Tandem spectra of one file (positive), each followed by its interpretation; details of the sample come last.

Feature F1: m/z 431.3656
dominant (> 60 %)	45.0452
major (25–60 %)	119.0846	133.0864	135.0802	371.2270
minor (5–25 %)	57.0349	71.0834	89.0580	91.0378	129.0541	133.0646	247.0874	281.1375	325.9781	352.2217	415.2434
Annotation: Small ions: 133.0864 C6H13O3+, 91.0378 C3H7O3+. Commonly read as 133.0864 (polyethylene glycol unit), though other structures fit. Elutes at 142.9 min.

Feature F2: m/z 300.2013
dominant (> 60 %)	89.0601 [C4H9O2+ from *CCOCCO]
major (25–60 %)	45.0335 [C2H5O+]
minor (5–25 %)	67.0541 [C5H7+]	133.0820	134.0885	195.1213 [C8H19O5+ from *OCCOCCOCCOCCO]	210.1868	238.1765	252.0433	254.2402	260.0870
trace (≤ 5 %)	95.0850 [C7H11+]	114.0727	227.2141	283.1704
Annotation: Likely Hexaethylene glycol, OCCOCCOCCOCCOCCOCCO (C12H26O7, [M+NH4]+). (p = 0.87). Elutes at 143.0 min.
Possible structures for C12H26O7 [M+NH4]+ (probability): Hexaethylene glycol, OCCOCCOCCOCCOCCOCCO, p=0.87; something else, p=0.13

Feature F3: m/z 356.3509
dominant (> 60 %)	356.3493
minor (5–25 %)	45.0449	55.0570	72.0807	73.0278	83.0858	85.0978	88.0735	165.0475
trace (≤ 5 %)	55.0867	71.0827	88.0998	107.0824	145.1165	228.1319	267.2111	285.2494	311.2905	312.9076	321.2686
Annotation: Ion formula probably C22H46NO2+. Elutes at 143.1 min.

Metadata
Organism: Homo sapiens
Mass spectrometer: 6545 Q-TOF LC/MS
Title: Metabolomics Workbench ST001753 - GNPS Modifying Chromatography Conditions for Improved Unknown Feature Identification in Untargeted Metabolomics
